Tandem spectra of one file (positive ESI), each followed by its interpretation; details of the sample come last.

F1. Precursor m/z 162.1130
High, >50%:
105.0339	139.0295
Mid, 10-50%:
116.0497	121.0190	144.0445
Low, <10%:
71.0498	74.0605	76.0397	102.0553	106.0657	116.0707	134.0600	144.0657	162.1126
Ion formula probably C7H16NO3+. The call may need more than this one scan. It comes off at 4.4 min.

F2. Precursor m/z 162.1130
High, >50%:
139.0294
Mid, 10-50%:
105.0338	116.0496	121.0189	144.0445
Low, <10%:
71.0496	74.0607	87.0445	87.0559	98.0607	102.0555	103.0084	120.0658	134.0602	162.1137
Ion formula probably C7H16NO3+. It comes off at 4.4 min.

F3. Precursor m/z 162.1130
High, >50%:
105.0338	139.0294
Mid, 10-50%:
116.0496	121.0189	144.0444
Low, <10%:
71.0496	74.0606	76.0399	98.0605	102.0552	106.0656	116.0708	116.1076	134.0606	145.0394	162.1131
Ion formula probably C7H16NO3+. It comes off at 4.6 min.

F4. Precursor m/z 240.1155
High, >50%:
57.0706 [C4H9+]
Mid, 10-50%:
71.0861 [C5H11+]	81.0704 [C6H9+]	95.0857 [C7H11+]	121.0656 [C8H9O+]	126.0637	213.2146
Ion formula probably C13H19ClNO+. It comes off at 5.3 min.

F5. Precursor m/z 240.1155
High, >50%:
57.0706 [C4H9+]	81.0705 [C6H9+]	95.0860 [C7H11+]
Mid, 10-50%:
105.0338 [C7H5O+]	110.9477	121.0652 [C8H9O+]
Ion formula probably C13H19ClNO+. It comes off at 5.3 min.

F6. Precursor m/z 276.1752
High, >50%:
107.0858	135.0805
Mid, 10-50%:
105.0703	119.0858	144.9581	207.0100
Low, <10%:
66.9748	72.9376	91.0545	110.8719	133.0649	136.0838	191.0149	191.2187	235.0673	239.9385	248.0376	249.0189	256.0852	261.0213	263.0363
Low-mass fragments fit 119.0858 C9H11+, 105.0703 C8H9+, 91.0545 C7H7+. It comes off at 5.8 min.

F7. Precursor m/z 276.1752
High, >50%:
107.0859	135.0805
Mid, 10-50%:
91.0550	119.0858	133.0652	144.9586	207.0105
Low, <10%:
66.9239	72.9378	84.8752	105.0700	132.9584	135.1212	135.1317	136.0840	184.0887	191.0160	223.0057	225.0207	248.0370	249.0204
Low-mass fragments fit 119.0858 C9H11+, 105.0700 C8H9+. It comes off at 5.8 min.

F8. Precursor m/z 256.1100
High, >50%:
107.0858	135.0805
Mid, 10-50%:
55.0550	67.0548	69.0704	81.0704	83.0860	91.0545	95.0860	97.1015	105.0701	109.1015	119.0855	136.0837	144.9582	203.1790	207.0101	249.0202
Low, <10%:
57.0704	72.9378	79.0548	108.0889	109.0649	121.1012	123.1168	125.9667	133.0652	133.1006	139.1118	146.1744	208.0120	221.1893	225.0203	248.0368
Low-mass fragments fit 139.1118 C9H15O+, 135.0805 C9H11O+, 123.1168 C9H15+, 121.1012 C9H13+, 119.0855 C9H11+, 109.1015 C8H13+, 109.0649 C7H9O+, 107.0858 C8H11+, 105.0701 C8H9+, 97.1015 C7H13+, 95.0860 C7H11+, 91.0545 C7H7+, 83.0860 C6H11+, 81.0704 C6H9+. Candidate ion formulas, none certain: C13H19ClNO2+ 0.36. It comes off at 5.8 min.

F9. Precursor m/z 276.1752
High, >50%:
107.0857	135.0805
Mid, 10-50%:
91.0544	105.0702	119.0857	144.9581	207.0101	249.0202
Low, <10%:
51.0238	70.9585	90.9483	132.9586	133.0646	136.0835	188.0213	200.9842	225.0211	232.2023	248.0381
Low-mass fragments fit 119.0857 C9H11+, 105.0702 C8H9+, 91.0544 C7H7+. It comes off at 5.8 min.

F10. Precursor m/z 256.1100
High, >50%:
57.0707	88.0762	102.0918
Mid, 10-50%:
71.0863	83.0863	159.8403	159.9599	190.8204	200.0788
Low-mass fragments fit 102.0918 C5H12NO+, 88.0762 C4H10NO+. It comes off at 7.8 min.

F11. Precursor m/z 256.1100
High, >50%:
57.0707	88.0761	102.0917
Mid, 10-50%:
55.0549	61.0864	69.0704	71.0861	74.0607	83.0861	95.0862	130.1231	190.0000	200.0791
Low-mass fragments fit 130.1231 C7H16NO+, 102.0917 C5H12NO+, 88.0761 C4H10NO+, 83.0861 C6H11+, 69.0704 C5H9+. It comes off at 7.9 min.

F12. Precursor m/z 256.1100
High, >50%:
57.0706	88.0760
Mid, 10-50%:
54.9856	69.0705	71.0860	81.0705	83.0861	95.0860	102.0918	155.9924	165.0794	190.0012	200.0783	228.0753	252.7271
Low-mass fragments fit 102.0918 C5H12NO+, 95.0860 C7H11+, 88.0760 C4H10NO+, 83.0861 C6H11+, 71.0860 C5H11+. It comes off at 7.9 min.

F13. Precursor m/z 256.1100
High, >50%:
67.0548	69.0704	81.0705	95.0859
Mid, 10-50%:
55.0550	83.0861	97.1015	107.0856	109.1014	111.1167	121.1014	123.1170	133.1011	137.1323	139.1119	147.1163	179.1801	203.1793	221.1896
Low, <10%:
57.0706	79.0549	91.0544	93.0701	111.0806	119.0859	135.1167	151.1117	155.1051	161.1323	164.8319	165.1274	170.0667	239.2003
Low-mass fragments fit 165.1274 C11H17O+, 161.1323 C12H17+, 151.1117 C10H15O+, 139.1119 C9H15O+, 137.1323 C10H17+, 135.1167 C10H15+, 133.1011 C10H13+, 123.1170 C9H15+, 121.1014 C9H13+, 119.0859 C9H11+, 111.1167 C8H15+, 111.0806 C7H11O+, 109.1014 C8H13+, 107.0856 C8H11+, 97.1015 C7H13+, 95.0859 C7H11+, 93.0701 C7H9+, 91.0544 C7H7+, 83.0861 C6H11+. It comes off at 8.4 min.

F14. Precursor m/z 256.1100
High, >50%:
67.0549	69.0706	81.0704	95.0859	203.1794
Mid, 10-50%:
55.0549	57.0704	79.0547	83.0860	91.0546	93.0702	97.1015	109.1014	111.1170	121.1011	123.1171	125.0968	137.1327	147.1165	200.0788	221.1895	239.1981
Low-mass fragments fit 137.1327 C10H17+, 123.1171 C9H15+, 121.1011 C9H13+, 111.1170 C8H15+, 109.1014 C8H13+, 97.1015 C7H13+, 95.0859 C7H11+, 93.0702 C7H9+, 91.0546 C7H7+, 83.0860 C6H11+, 81.0704 C6H9+, 79.0547 C6H7+. It comes off at 8.5 min.

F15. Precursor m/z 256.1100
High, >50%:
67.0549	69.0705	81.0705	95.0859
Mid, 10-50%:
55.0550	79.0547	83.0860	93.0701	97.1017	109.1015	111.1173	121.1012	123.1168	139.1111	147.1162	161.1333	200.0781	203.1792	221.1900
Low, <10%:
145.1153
Low-mass fragments fit 123.1168 C9H15+, 121.1012 C9H13+, 111.1173 C8H15+, 109.1015 C8H13+, 97.1017 C7H13+, 95.0859 C7H11+, 93.0701 C7H9+, 83.0860 C6H11+, 79.0547 C6H7+. It comes off at 8.5 min.

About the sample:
Source given for the study: chemicals
Instrument: Q Exactive Plus
Sample: material: phenylacetylglutamine swabbed from metal surface; treatment: wipe 5 sec, two swabs; dose: 10 uM
Title: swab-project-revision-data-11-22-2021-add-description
